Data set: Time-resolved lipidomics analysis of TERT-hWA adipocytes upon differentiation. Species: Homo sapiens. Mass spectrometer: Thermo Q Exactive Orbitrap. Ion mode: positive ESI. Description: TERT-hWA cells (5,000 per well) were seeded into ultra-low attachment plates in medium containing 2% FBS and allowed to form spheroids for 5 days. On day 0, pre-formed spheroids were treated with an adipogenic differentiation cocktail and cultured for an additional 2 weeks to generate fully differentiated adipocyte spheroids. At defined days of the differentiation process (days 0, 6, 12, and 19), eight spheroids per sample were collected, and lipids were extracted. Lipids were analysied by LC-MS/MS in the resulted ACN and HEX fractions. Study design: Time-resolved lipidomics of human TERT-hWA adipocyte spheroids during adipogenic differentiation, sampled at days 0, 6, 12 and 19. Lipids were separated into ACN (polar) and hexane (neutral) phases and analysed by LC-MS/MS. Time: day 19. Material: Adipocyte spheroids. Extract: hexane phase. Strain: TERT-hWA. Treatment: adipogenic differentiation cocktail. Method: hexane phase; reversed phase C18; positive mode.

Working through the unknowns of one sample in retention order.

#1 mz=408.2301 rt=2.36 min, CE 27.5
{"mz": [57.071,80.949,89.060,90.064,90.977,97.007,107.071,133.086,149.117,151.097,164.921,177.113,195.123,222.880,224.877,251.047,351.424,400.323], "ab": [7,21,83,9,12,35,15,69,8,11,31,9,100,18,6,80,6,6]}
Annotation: Low-mass fragments fit 133.086 C6H13O3+, 107.071 C4H11O3+, 89.060 C4H9O2+. Commonly read as 133.086 (polyethylene glycol unit), 89.060 (polyethylene glycol unit), though other structures fit. The spectrum may be mixed.

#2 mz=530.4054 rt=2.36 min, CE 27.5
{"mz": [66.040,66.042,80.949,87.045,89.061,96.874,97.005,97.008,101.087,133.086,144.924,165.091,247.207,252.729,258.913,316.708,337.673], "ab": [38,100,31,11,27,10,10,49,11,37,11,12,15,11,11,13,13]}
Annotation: Tentative composition C29H56NO7+. This spectrum alone may not be enough to confirm it. Much of the strong signal is not assigned to this ion.

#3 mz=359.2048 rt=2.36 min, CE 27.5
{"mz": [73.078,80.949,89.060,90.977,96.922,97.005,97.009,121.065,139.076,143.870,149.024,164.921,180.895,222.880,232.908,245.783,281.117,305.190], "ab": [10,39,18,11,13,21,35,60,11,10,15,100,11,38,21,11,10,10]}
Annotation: Ion formula C21H28NO4+; adduct and structure open. What was isolated is the M+1 isotope of that ion.

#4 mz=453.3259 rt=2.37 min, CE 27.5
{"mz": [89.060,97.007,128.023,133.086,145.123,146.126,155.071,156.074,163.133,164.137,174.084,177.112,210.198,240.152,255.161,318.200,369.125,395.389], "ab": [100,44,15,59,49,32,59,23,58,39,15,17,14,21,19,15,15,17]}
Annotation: Tentatively Bis[2-(2-butoxyethoxy)ethyl] hexandioate, CCCCOCCOCCOC(=O)CCCCC(=O)OCCOCCOCCCC (C22H42O8, [M+NH4]+). What was isolated is the M+1 isotope of that ion.

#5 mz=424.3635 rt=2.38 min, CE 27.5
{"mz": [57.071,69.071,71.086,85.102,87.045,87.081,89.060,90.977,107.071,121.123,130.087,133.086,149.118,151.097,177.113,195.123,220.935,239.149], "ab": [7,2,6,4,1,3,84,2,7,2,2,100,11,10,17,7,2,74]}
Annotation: [M+NH4]+ of C22H46O6; probably Laureth-5, CCCCCCCCCCCCOCCOCCOCCOCCOCCO or a near isomer.
Ranked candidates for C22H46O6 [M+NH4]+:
Laureth-5, CCCCCCCCCCCCOCCOCCOCCOCCOCCO (48%)
CCCCCCCCCCC(C)OCCOCCOCCOCCOCCO (17%)
CCCCCCCCCC(CC)OCCOCCOCCOCCOCCO (9%)
CCCCCCCC(CCCC)OCCOCCOCCOCCOCCO (4%)
not listed (22%)
Peak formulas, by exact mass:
57.071 C4H9+
71.086 C5H11+
107.071 C4H11O3+
149.118 C7H17O3+
151.097 C6H15O4+
195.123 C8H19O5+
239.149 C10H23O6+ (loss of C12H27N)

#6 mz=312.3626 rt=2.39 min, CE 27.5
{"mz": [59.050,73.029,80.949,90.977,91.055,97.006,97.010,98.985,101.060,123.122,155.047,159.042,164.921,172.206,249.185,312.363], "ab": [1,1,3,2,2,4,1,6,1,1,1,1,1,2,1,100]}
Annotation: Low-mass fragments fit 172.206 C11H26N+, 101.060 C5H9O2+, 91.055 C7H7+, 73.029 C3H5O2+. Commonly read as 91.055 (benzyl or tropylium), though other structures fit.

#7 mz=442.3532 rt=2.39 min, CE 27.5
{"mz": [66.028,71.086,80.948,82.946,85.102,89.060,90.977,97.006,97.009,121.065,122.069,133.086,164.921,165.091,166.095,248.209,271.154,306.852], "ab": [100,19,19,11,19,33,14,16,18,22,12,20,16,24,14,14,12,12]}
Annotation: Ion C25H48NO5+, likely [M+NH4]+ of C25H44O5; structure open. Much of the strong signal is not assigned to this ion.

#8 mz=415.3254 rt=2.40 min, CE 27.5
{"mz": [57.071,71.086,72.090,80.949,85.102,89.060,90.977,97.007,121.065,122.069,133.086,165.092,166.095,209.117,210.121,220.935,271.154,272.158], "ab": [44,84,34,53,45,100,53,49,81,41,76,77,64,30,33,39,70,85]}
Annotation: Tentative composition C23H44NO5+. What was isolated is the M+1 isotope of that ion.

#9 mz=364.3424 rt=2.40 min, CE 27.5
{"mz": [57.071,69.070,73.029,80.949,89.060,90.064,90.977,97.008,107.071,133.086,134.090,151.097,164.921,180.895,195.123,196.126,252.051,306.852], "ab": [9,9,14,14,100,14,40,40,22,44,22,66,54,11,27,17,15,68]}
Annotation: Tentatively 2-[2-(2-tetradecoxyethoxy)ethoxy]ethanol, CCCCCCCCCCCCCCOCCOCCOCCO or a related isomer (C20H42O4, [M+NH4]+).

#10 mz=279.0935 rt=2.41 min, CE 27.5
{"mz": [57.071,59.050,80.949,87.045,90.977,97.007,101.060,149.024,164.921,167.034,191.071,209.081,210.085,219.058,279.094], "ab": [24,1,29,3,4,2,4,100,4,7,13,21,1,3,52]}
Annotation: Tentative composition C18H16OP+. Much of the strong signal is not assigned to this ion. The spectrum may be mixed.

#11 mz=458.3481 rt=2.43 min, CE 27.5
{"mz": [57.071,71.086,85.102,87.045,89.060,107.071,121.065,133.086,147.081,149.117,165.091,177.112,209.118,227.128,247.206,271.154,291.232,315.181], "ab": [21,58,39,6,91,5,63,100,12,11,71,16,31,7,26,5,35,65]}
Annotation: Tentatively CCCCCCCCCc1ccc(OCCOCCOCCOCCOCCO)cc1 or a related isomer (C25H44O6, [M+NH4]+). Class: Benzene and substituted derivatives.
Ranked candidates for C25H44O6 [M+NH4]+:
CCCCCCC(C)(C)c1ccc(OCCOCCOCCOCCOCCO)cc1 (28%)
CCCCCCCCCc1ccc(OCCOCCOCCOCCOCCO)cc1 (14%)
not listed (58%)
Peak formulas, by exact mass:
57.071 C4H9+
71.086 C5H11+
85.102 C6H13+
87.045 C4H7O2+
107.071 C4H11O3+
121.065 C8H9O+
147.081 C10H11O+
149.117 C7H17O3+
165.091 C10H13O2+
209.118 C12H17O3+
227.128 C12H19O4+
247.206 C17H27O+
271.154 C14H23O5+ (loss of C11H25NO)
315.181 C16H27O6+ (loss of C9H21N)

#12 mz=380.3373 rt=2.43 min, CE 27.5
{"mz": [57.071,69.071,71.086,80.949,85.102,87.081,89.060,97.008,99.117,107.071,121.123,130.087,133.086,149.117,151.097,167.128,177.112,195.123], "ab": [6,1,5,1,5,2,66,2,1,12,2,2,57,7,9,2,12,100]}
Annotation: Tentatively 3,6,9,12-Tetraoxatetracosan-1-ol, CCCCCCCCCCCCOCCOCCOCCOCCO or a related isomer (C20H42O5, [M+NH4]+). Class: Organooxygen compounds.
Ranked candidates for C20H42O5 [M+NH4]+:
3,6,9,12-Tetraoxatetracosan-1-ol, CCCCCCCCCCCCOCCOCCOCCOCCO (69%)
2-[2-[2-(2-dodecan-2-yloxyethoxy)ethoxy]ethoxy]ethanol, CCCCCCCCCCC(C)OCCOCCOCCOCCO (9%)
2-[2-[2-(2-dodecan-3-yloxyethoxy)ethoxy]ethoxy]ethanol, CCCCCCCCCC(CC)OCCOCCOCCOCCO (6%)
not listed (16%)
Peak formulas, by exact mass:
57.071 C4H9+
71.086 C5H11+
85.102 C6H13+
107.071 C4H11O3+
149.117 C7H17O3+
151.097 C6H15O4+
195.123 C8H19O5+ (loss of C12H27N)

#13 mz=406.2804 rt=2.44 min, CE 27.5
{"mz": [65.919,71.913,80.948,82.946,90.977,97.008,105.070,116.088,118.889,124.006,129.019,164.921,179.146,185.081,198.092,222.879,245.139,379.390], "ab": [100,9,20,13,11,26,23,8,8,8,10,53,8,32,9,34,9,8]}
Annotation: Tentative composition C20H40NO7+. This scan alone may not settle the call. Much of the strong signal is not assigned to this ion.

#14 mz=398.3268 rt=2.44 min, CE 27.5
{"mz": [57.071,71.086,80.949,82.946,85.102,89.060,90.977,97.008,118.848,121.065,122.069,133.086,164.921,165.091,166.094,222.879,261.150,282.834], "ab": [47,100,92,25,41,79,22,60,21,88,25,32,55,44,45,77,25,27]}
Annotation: Ion C23H44NO4+, likely [M+NH4]+ of C23H40O4; structure open. Much of the strong signal is not assigned to this ion.

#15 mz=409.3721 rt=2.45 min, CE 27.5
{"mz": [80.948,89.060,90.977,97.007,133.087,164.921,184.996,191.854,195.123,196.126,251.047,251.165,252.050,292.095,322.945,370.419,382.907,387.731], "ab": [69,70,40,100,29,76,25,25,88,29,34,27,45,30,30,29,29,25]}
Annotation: Low-mass fragments fit 133.087 C6H13O3+, 89.060 C4H9O2+. Commonly read as 133.087 (polyethylene glycol unit), 89.060 (polyethylene glycol unit), though other structures fit.

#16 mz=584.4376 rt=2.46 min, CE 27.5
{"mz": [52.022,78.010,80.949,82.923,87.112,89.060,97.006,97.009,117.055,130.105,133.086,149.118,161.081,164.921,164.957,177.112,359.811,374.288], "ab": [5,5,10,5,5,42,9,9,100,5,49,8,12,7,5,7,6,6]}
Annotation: Tentatively CCCCCCCCCCCCOCCOCCOCCOCCOCCOCCOCCOCC(=O)OC or a related isomer (C29H58O10, [M+NH4]+).
Ranked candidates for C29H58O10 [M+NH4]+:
CCCCCCCCCCCCOCCOCCOCCOCCOCCOCCOCCOCC(=O)OC (65%)
CCCCCCCCCCCCOCCOCCOCCOCCOCCOCCOCCOCCC(=O)O (3%)
CCCCCCCCCCOCCOCCOCCOCCOCCOCCOCCOCCC(=O)OCC (3%)
not listed (29%)
Peak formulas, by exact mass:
89.060 C4H9O2+
117.055 C5H9O3+
133.086 C6H13O3+
149.118 C7H17O3+
161.081 C7H13O4+
177.112 C8H17O4+

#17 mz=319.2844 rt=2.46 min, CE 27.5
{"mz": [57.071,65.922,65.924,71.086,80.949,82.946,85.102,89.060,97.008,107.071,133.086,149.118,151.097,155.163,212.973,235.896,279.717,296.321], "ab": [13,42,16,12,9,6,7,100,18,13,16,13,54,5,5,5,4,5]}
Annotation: Ion C18H39O4+, likely [M+H]+ of C18H38O4; structure open.
Ranked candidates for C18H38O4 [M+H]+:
Triethylene Glycol Monododecyl Ether, CCCCCCCCCCCCOCCOCCOCCO (30%)
not listed (70%)
Peak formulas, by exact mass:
57.071 C4H9+
71.086 C5H11+
85.102 C6H13+
107.071 C4H11O3+
149.118 C7H17O3+ (loss of C11H22O)
151.097 C6H15O4+ (loss of C12H24)

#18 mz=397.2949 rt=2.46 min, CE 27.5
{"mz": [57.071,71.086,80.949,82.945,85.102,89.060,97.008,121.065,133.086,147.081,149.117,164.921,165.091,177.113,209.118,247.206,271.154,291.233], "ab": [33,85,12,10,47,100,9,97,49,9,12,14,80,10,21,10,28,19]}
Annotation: Tentatively nonoxynol 4, CCCCCCCCCc1ccc(OCCOCCOCCOCCO)cc1 or a related isomer (C23H40O5, [M+H]+).
Ranked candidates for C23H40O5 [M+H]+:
CCCCCCC(C)(C)c1ccc(OCCOCCOCCOCCO)cc1 (17%)
nonoxynol 4, CCCCCCCCCc1ccc(OCCOCCOCCOCCO)cc1 (15%)
not listed (68%)
Peak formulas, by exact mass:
57.071 C4H9+
71.086 C5H11+
85.102 C6H13+
121.065 C8H9O+
147.081 C10H11O+
149.117 C7H17O3+
165.091 C10H13O2+
209.118 C12H17O3+ (loss of C11H24O2)
247.206 C17H27O+ (loss of C6H14O4)
271.154 C14H23O5+ (loss of C9H18)
291.233 C19H31O2+ (loss of C4H10O3)

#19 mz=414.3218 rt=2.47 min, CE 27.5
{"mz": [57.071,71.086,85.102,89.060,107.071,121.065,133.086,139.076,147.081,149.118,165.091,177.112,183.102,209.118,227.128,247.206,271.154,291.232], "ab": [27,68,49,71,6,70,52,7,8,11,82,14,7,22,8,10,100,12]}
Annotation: Ion C23H44NO5+, likely [M+NH4]+ of C23H40O5; structure open.
Ranked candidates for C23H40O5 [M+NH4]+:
CCCCCCC(C)(C)c1ccc(OCCOCCOCCOCCO)cc1 (30%)
not listed (70%)
Peak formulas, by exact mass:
57.071 C4H9+
71.086 C5H11+
85.102 C6H13+
107.071 C4H11O3+
121.065 C8H9O+
139.076 C8H11O2+
147.081 C10H11O+
149.118 C7H17O3+
165.091 C10H13O2+
183.102 C10H15O3+
209.118 C12H17O3+
227.128 C12H19O4+ (loss of C11H25NO)
271.154 C14H23O5+ (loss of C9H21N)

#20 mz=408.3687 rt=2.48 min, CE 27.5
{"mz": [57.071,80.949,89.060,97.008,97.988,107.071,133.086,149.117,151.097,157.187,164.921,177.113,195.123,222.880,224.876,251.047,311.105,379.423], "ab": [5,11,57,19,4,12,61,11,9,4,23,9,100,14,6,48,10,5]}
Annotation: Tentative composition C22H50NO5+.
Ranked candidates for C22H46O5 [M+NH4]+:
2-[2-[2-(2-tetradecoxyethoxy)ethoxy]ethoxy]ethanol, CCCCCCCCCCCCCCOCCOCCOCCOCCO (39%)
CCCCCCCCCCCCC(C)OCCOCCOCCOCCO (in silico) (3%)
not listed (58%)
Peak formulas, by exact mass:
57.071 C4H9+
107.071 C4H11O3+
149.117 C7H17O3+
151.097 C6H15O4+
195.123 C8H19O5+

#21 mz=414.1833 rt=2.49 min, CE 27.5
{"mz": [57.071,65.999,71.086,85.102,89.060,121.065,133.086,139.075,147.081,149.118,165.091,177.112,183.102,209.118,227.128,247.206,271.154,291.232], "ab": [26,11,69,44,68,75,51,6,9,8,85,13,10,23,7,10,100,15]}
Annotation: Low-mass fragments fit 149.118 C7H17O3+, 133.086 C6H13O3+, 121.065 C8H9O+, 89.060 C4H9O2+, 85.102 C6H13+, 71.086 C5H11+. Commonly read as 133.086 (polyethylene glycol unit), 89.060 (polyethylene glycol unit), though other structures fit. The spectrum may be mixed.

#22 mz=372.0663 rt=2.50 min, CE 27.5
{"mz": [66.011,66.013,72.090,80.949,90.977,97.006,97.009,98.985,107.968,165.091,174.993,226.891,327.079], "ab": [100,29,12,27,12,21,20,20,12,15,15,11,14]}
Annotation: Ranked ion formulas (unconfirmed): C15H19NO6PS+, score 0.14. The spectrum may be mixed.

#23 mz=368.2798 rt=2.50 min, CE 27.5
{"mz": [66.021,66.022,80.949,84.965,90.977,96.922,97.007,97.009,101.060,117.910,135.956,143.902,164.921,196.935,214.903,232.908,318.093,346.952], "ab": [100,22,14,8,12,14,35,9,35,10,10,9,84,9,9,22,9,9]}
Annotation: Tentative composition C21H38NO4+. Much of the strong signal is not assigned to this ion.

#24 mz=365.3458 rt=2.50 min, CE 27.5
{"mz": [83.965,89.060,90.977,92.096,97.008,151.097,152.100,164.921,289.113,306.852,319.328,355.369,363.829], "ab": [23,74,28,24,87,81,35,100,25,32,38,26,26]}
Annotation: Tentative composition C20H46NO4+. What was isolated is the M+1 isotope of that ion.

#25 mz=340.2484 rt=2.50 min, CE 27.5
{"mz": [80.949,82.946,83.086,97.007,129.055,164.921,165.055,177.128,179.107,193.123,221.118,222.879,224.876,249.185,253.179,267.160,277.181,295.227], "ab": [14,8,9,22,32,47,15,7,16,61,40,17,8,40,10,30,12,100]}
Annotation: Ion C19H34NO4+, likely [M+NH4]+ of C19H30O4; structure open.
Peak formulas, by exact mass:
83.086 C6H11+
129.055 C6H9O3+
165.055 C9H9O3+ (loss of C10H25NO)
177.128 C12H17O+ (loss of C7H17NO3)
179.107 C11H15O2+ (loss of C8H19NO2)
193.123 C12H17O2+ (loss of C7H17NO2)
249.185 C16H25O2+ (loss of C3H9NO2)
267.160 C15H23O4+ (loss of C4H11N)
277.181 C17H25O3+ (loss of C2H9NO)
295.227 C18H31O3+ (loss of CH3NO)
